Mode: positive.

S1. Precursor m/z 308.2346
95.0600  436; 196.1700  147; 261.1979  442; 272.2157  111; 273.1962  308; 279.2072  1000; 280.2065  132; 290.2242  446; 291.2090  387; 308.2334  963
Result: Losses from the precursor: H2O to 290.2242, H2O + NH3 to 273.1962. Fragments with one fitting formula: 95.0600 C5H7N2+. No confident formula. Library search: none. Eluted at 3.4 min.

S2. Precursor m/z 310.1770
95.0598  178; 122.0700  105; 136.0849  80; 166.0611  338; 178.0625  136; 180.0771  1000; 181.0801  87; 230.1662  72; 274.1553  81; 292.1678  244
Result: Best ion formula, uncertain: C15H24N3O4+. Eluted at 3.5 min.
Peaks:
m/z 95.0598 C5H7N2+
m/z 166.0611 C7H8N3O2+ loss of C8H16O2
m/z 178.0625 C10H10O3+•
m/z 180.0771 C8H10N3O2+ loss of C7H14O2
m/z 230.1662 C14H20N3+ loss of CH4O4
m/z 274.1553 C15H20N3O2+ loss of 2 H2O

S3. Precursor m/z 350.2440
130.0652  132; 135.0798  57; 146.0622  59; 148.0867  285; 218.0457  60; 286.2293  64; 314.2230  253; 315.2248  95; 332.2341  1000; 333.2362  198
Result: Best ion formula, uncertain: C19H32N3O3+. Eluted at 3.6 min.
Peaks:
m/z 130.0652 C9H8N+
m/z 135.0798 C9H11O+
m/z 148.0867 C8H10N3+
m/z 314.2230 C19H28N3O+ loss of 2 H2O
m/z 332.2341 C19H30N3O2+ loss of H2O

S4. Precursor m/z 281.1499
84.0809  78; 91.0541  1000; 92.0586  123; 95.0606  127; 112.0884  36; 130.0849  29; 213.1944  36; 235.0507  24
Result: Best ion formula, uncertain: C14H21N2O4+. A better scan would help confirm this. Eluted at 3.6 min.
Peaks:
m/z 84.0809 C5H10N+ loss of C9H11NO4
m/z 91.0541 C7H7+ loss of C7H14N2O4
m/z 95.0606 C5H7N2+ loss of C9H14O4

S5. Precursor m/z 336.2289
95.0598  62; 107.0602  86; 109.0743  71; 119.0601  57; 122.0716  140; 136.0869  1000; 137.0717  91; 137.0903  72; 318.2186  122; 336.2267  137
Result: Likely formula C18H29N3O3 ([M+H]+, ion C18H30N3O3+). Eluted at 3.7 min.
Peaks:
m/z 95.0598 C5H7N2+
m/z 107.0602 C6H7N2+
m/z 119.0601 C7H7N2+
m/z 122.0716 C6H8N3+
m/z 136.0869 C7H10N3+
m/z 137.0717 C7H9N2O+ loss of C11H21NO2
m/z 318.2186 C18H28N3O2+ loss of H2O
m/z 336.2267 C18H30N3O3+ (precursor)

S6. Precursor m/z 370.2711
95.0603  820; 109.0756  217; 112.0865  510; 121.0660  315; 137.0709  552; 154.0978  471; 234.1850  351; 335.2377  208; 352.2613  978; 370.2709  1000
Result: Best ion formula, uncertain: C19H36N3O4+. This ion alone may not settle the call. Eluted at 3.7 min.
Peaks:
m/z 95.0603 C5H7N2+
m/z 109.0756 C6H9N2+
m/z 112.0865 C5H10N3+
m/z 137.0709 C7H9N2O+
m/z 154.0978 C7H12N3O+
m/z 234.1850 C15H24NO+ loss of C4H12N2O3
m/z 370.2709 C19H36N3O4+ (precursor)

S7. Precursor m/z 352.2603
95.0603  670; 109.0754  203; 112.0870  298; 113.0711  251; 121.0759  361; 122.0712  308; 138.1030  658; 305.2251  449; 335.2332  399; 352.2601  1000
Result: Likely formula C19H33N3O3 ([M+H]+, ion C19H34N3O3+). Eluted at 3.7 min.
Peaks:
m/z 95.0603 C5H7N2+
m/z 109.0754 C6H9N2+
m/z 112.0870 C5H10N3+
m/z 113.0711 C5H9N2O+
m/z 121.0759 C7H9N2+
m/z 122.0712 C6H8N3+
m/z 138.1030 C7H12N3+
m/z 335.2332 C19H31N2O3+ loss of NH3
m/z 352.2601 C19H34N3O3+ (precursor)
Possible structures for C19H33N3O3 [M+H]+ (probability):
O=C(O)CCCCCCCCCCCCC(=O)NCCc1cnc[nH]1 (in silico), p=14%
His-C13:0, CCCCCCCCCCCCC(=O)NC(Cc1ncc[nH]1)C(=O)O, p=3%
something else, p=83%

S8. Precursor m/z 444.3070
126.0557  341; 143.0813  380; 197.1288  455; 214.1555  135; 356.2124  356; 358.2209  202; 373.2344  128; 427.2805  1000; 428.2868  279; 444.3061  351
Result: Losses from the precursor: NH3 to 427.2805. Candidate ion formulas, none certain: C22H42N3O6+ (54% of fragment height). The first would be C22H41N3O6 as [M+H]+. If C22H42N3O6+: assigned ions: 427.2805 C22H39N2O6+, 373.2344 C18H33N2O6+, 214.1555 C10H20N3O2+, 197.1288 C10H17N2O2+, 143.0813 C6H11N2O2+, 126.0557 C6H8NO2+. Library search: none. Eluted at 3.7 min.

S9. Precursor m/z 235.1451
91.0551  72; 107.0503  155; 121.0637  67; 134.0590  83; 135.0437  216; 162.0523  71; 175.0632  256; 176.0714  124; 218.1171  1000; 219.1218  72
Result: Losses from the precursor: C3H9N to 176.0714. Candidate ion formulas, none certain: C13H19N2O2+ (40% of fragment height). The first would be C13H18N2O2 as [M+H]+. If C13H19N2O2+: fragments: 218.1171 C13H16NO2+, 176.0714 C10H10NO2+, 135.0437 C8H7O2+, 91.0551 C7H7+. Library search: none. Eluted at 3.8 min.

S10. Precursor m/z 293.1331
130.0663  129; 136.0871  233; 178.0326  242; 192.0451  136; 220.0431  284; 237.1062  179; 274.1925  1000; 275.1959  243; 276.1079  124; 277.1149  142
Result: Fragments with one fitting formula: 136.0871 C7H10N3+. No confident formula. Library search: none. Eluted at 3.8 min.

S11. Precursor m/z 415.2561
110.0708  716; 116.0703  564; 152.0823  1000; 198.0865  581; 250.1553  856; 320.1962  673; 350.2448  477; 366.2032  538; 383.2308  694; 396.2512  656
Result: Fragments with one fitting formula: 152.0823 C7H10N3O+, 116.0703 C5H10NO2+, 110.0708 C5H8N3+. Possible markers: 110.0708 (histidine immonium). No confident formula. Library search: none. Eluted at 3.9 min.

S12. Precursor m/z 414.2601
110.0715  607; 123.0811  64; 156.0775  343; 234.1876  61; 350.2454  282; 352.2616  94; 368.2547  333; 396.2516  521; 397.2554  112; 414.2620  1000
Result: Best ion formula, uncertain: C20H36N3O6+. Eluted at 3.9 min.
Peaks:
m/z 110.0715 C5H8N3+
m/z 123.0811 C8H11O+
m/z 156.0775 C6H10N3O2+
m/z 368.2547 C19H34N3O4+ loss of CH2O2
m/z 414.2620 C20H36N3O6+ (precursor)

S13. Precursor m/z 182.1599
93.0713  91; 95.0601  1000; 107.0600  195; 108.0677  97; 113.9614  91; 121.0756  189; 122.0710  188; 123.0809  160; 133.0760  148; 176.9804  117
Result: No confident formula. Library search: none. Eluted at 3.9 min.

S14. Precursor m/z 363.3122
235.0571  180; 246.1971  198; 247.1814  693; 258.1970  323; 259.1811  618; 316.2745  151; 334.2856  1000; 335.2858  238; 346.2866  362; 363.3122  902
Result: Likely formula C21H38N4O ([M+H]+, ion C21H39N4O+). Eluted at 3.9 min.
Peaks:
m/z 246.1971 C15H24N3+ loss of C6H15NO
m/z 247.1814 C15H23N2O+ loss of C6H16N2
m/z 316.2745 C20H34N3+ loss of CH5NO
m/z 334.2856 C20H36N3O+ loss of CH3N
m/z 346.2866 C21H36N3O+ loss of NH3
m/z 363.3122 C21H39N4O+ (precursor)

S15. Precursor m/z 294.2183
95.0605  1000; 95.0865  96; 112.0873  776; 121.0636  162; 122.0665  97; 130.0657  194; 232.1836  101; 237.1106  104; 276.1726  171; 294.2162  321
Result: Fragments with one fitting formula: 130.0657 C9H8N+, 112.0873 C5H10N3+, 95.0605 C5H7N2+. Possible markers: 130.0657 (indole methylene). Candidate ion formulas, none certain: C16H28N3O2+ (49% of fragment height). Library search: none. Eluted at 4.0 min.

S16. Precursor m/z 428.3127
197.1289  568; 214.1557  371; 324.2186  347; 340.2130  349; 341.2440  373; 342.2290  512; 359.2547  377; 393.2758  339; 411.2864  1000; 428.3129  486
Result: Likely formula C22H41N3O5 ([M+H]+, ion C22H42N3O5+). Eluted at 4.0 min.
Peaks:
m/z 197.1289 C10H17N2O2+
m/z 214.1557 C10H20N3O2+
m/z 340.2130 C18H30NO5+ loss of C4H12N2
m/z 341.2440 C18H33N2O4+ loss of C4H9NO
m/z 359.2547 C18H35N2O5+ loss of C4H7N
m/z 393.2758 C22H37N2O4+ loss of H2O + NH3
m/z 411.2864 C22H39N2O5+ loss of NH3
m/z 428.3129 C22H42N3O5+ (precursor)

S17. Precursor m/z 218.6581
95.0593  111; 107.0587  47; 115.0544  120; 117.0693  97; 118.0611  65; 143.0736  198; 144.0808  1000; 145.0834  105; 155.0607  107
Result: No confident formula. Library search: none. Eluted at 4.0 min.

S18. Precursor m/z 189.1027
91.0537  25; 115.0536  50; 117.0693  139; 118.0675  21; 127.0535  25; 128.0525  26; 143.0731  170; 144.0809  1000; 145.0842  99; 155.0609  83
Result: Tentatively N-[2-(1H-indol-3-yl)ethyl]formamide, O=CNCCc1c[nH]c2ccccc12 (C11H12N2O, [M+H]+). Likely class: Indoles and derivatives. Eluted at 4.1 min.
Peaks:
m/z 115.0536 C9H7+ loss of C2H6N2O
m/z 117.0693 C9H9+ loss of C2H4N2O
m/z 143.0731 C10H9N+•
m/z 155.0609 C10H7N2+ loss of CH6O
Possible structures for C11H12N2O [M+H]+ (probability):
N-[2-(1H-indol-3-yl)ethyl]formamide, O=CNCCc1c[nH]c2ccccc12, p=55%
N-[1-(1H-indol-3-yl)ethyl]formamide, CC(NC=O)c1c[nH]c2ccccc12, p=6%
something else, p=39%

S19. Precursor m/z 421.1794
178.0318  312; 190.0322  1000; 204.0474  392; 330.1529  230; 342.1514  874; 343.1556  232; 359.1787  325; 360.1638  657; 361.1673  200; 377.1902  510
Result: Losses from the precursor: CO2 to 377.1902. Candidate ion formulas, none certain: C21H29N2O5S+ (71% of fragment height). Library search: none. Eluted at 4.1 min.

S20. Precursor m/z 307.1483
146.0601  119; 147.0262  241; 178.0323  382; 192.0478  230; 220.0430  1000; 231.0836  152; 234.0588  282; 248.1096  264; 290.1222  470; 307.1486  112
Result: Losses from the precursor: NH3 to 290.1222. Candidate ion formulas, none certain: C10H24N2NaO7+ (70% of fragment height). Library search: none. Eluted at 4.2 min.

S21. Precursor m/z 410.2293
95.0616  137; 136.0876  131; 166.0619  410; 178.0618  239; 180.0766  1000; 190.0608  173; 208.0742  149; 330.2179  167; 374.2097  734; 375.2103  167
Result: Best ion formula, uncertain: C20H32N3O6+. Eluted at 4.2 min.
Peaks:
m/z 136.0876 C7H10N3+
m/z 166.0619 C7H8N3O2+
m/z 178.0618 C8H8N3O2+
m/z 180.0766 C8H10N3O2+
m/z 190.0608 C9H8N3O2+
m/z 330.2179 C19H28N3O2+ loss of CH4O4

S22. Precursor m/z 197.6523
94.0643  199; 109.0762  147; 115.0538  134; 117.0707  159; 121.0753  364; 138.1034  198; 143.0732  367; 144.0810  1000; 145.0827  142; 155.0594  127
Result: No confident formula. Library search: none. Eluted at 4.2 min.

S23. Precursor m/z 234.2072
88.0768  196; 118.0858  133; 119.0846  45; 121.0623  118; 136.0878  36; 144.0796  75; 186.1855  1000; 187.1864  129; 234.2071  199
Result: Best ion formula, uncertain: C12H28NO3+. The call may need more than this one scan. Eluted at 4.2 min.
Peaks:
m/z 118.0858 C5H12NO2+ loss of C7H16O
m/z 186.1855 C11H24NO+ loss of CH4O2
m/z 234.2071 C12H28NO3+ (precursor)
Possible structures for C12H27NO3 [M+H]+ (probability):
N,N-bis(2-hydroxyethyl)octan-1-amine oxide, CCCCCCCC[N+]([O-])(CCO)CCO, p=29%
something else, p=71%

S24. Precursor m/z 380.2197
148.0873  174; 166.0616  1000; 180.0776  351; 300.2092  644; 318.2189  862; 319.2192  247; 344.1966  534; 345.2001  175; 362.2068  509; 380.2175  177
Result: Fragments with one fitting formula: 148.0873 C8H10N3+. No confident formula. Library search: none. Eluted at 4.3 min.

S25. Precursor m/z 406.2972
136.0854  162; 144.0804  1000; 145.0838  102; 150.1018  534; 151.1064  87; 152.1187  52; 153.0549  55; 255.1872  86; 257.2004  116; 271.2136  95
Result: Fragments with one fitting formula: 153.0549 C8H9O3+, 152.1187 C8H14N3+. No confident formula. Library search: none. Eluted at 4.3 min.

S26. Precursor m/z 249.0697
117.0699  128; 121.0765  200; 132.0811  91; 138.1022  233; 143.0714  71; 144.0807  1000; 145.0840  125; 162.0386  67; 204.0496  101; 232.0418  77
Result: Likely formula C12H12N2O2S ([M+H]+, ion C12H13N2O2S+). Eluted at 4.4 min.
Peaks:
m/z 117.0699 C9H9+ loss of C3H4N2O2S
m/z 121.0765 C7H9N2+ loss of C5H4O2S
m/z 132.0811 C9H10N+ loss of C3H3NO2S

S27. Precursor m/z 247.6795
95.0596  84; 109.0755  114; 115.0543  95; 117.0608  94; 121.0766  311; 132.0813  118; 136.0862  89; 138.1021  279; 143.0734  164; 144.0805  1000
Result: No confident formula. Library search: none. Eluted at 4.5 min.

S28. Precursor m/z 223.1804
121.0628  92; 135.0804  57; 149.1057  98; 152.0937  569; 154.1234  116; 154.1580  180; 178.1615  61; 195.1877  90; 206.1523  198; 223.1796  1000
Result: Fragments with one fitting formula: 152.0937 C6H10N5+, 135.0804 C9H11O+. No confident formula. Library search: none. Eluted at 4.5 min.

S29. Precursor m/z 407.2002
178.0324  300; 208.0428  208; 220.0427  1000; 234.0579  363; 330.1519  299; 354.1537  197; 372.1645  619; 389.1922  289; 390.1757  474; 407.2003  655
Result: Best ion formula, uncertain: C21H31N2O4S+. Eluted at 4.5 min.
Peaks:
m/z 178.0324 C9H8NOS+
m/z 208.0428 C10H10NO2S+ loss of C11H21NO2
m/z 220.0427 C11H10NO2S+ loss of C10H21NO2
m/z 234.0579 C12H12NO2S+ loss of C9H19NO2
m/z 330.1519 C19H24NO2S+ loss of C2H7NO2
m/z 354.1537 C21H24NO2S+ loss of 2 H2O + NH3
m/z 407.2003 C21H31N2O4S+ (precursor)

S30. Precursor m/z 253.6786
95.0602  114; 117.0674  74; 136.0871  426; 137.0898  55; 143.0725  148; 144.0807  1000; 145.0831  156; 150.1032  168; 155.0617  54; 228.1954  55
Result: No confident formula. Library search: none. Eluted at 4.5 min.

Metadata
Instrument: maXis
Sample metadata: run type: standard; method: LC-MS/MS positive mode, maXis Q-ToF; material: synthetic N-acyl amide mixture from C20:2 fatty acid
Data set: Synthetic mixtures of acyl amides
